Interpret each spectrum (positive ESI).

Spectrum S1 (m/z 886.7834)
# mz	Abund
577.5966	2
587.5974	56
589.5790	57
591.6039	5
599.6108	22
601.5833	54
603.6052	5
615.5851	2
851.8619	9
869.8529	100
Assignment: The ion is C56H104NO6+. This scan alone may not settle the call. Retention 1652 s.

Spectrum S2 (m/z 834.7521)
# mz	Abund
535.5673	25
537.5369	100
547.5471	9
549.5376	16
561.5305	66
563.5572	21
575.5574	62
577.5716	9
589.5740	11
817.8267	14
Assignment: The ion is C52H100NO6+. This scan alone may not settle the call. Retention 1653 s.

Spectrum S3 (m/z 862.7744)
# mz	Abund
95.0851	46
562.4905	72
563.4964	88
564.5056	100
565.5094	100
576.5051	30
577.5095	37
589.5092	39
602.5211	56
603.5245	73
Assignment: Best ion formula, uncertain: C54H102NO6+. What was isolated is the M+2 isotope of that ion. Retention 1653 s.

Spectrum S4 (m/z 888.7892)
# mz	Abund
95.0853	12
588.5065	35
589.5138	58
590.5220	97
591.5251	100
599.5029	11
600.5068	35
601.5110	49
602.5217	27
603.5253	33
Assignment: The ion is C56H104NO6+. What was isolated is the M+2 isotope of that ion. Retention 1655 s.

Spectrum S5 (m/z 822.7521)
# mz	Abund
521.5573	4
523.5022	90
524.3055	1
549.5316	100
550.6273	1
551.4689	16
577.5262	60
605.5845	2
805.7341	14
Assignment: Best ion formula, uncertain: C51H100NO6+. This scan alone may not settle the call. Retention 1661 s.

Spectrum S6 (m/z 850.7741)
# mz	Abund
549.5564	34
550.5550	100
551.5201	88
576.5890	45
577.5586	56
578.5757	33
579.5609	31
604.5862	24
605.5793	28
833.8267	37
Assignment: Best ion formula, uncertain: C53H102NO6+. What was isolated is the M+2 isotope of that ion. Retention 1661 s.

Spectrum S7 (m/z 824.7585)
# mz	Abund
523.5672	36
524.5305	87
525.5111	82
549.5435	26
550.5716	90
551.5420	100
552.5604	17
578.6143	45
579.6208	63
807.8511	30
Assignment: Best ion formula, uncertain: C51H100NO6+. What was isolated is the M+2 isotope of that ion. Retention 1664 s.

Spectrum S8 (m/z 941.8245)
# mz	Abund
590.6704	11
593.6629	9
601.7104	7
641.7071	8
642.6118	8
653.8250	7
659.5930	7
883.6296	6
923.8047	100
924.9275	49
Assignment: Best ion formula, uncertain: C59H109N2O6+. Another ion of the same compound would help confirm this. Retention 1667 s.

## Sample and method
Acquired on: LTQ Velos ETD
Method: LC-MS/MS lipidomics positive mode
Run type: pooled QC
Study: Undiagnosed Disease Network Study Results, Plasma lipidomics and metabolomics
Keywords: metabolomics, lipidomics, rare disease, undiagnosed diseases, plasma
